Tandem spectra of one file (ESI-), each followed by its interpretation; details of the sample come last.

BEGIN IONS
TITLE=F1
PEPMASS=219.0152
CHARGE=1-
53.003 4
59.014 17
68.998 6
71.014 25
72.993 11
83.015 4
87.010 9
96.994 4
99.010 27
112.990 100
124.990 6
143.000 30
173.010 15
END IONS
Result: Ion formula C7H7O8-; adduct and structure open. Retention time: 2.0 min. CE 53.

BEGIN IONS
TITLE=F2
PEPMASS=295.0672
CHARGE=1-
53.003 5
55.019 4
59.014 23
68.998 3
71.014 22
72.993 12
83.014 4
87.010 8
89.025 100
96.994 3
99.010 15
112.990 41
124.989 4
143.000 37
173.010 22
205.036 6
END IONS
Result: Likely formula C10H16O10 ([M-H]-, ion C10H15O10-). (p = 0.86). Retention time: 2.1 min. CE 53.
Peaks:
53.003: C3HO-
59.014: C2H3O2-
71.014: C3H3O2-
72.993: C2HO3-
83.014: C4H3O2-
87.010: C3H3O3-
89.025: C3H5O3-
99.010: C4H3O3-
205.036: C7H9O7-

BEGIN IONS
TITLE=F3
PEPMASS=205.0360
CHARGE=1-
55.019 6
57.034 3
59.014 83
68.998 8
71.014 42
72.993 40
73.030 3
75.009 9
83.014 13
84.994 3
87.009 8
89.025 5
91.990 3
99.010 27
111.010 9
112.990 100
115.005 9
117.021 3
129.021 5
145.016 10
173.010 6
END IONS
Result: Ion formula C7H9O7-; adduct and structure open. (p = 1.00). Retention time: 2.1 min. CE 53.
Peaks:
55.019: C3H3O-
59.014: C2H3O2-
68.998: C3HO2-
71.014: C3H3O2-
72.993: C2HO3-
75.009: C2H3O3-
83.014: C4H3O2-
87.009: C3H3O3-
89.025: C3H5O3-
99.010: C4H3O3-
173.010: C6H5O6-

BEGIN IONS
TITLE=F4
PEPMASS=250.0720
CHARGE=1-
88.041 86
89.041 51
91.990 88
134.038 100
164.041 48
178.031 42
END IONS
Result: Tentative composition C12H12NO5-. (p = 0.86). Retention time: 2.0 min. CE 53.
Peaks:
88.041: C3H6NO2-
89.041: C7H5-
134.038: C8H6O2-•
Ranked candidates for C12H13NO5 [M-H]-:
0.19 O=C(O)CCNC(=O)C=Cc1ccc(O)c(O)c1
0.14 CC(NC(=O)C=Cc1ccc(O)c(O)c1)C(=O)O
0.08 N-feruloylglycine, COc1cc(C=CC(=O)NCC(=O)O)ccc1O
0.05 COc1cc(C=CC(=O)O)ccc1OCC(N)=O
0.54 not listed

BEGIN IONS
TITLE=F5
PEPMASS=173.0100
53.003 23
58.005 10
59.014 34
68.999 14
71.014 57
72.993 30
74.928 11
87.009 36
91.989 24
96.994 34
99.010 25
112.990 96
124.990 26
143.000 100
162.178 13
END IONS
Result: Ion formula C6H5O6-; adduct and structure open. Retention time: 2.0 min. CE 53.

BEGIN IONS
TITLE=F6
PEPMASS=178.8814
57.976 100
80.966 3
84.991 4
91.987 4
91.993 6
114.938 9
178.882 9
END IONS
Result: Reads as inorganic or metal-containing ion. (p = 0.80). Retention time: 2.0 min. CE 53.

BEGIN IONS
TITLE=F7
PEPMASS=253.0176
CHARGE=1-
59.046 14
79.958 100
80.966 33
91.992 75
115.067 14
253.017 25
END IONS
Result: Likely formula C11H10O5S ([M-H]-, ion C11H9O5S-). (p = 0.80) The spectrum may be mixed. Retention time: 2.0 min. CE 53.
Peaks:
80.966: HO3S-
253.017: C11H9O5S- precursor
Ranked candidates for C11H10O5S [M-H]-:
0.41 menadione sulfonic acid, CC1(S(=O)(=O)O)CC(=O)c2ccccc2C1=O
0.04 1-hydroxy-2-methyl-4-oxonaphthalene-1-sulfonic acid, CC1=CC(=O)c2ccccc2C1(O)S(=O)(=O)O
0.55 not listed

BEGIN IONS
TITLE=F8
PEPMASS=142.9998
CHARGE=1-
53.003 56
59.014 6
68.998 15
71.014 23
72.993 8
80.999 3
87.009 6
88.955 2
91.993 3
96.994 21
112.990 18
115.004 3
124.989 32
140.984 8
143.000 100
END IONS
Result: Losses from the precursor: H2O to 124.989, CH2O to 112.990, CH2O2 to 96.994. Small ions: 87.009 C3H3O3-, 72.993 C2HO3-, 71.014 C3H3O2-. No confident formula. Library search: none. Retention time: 2.0 min. CE 53.

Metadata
Source: Mus musculus
Instrument: Thermo Q Exactive Orbitrap
Preparation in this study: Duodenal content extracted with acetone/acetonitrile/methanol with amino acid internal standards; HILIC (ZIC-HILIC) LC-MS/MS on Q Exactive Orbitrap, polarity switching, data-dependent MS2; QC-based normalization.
Time: 4 h after injection
Material: duodenum intestinal content
Treatment: vehicle (saline)
Run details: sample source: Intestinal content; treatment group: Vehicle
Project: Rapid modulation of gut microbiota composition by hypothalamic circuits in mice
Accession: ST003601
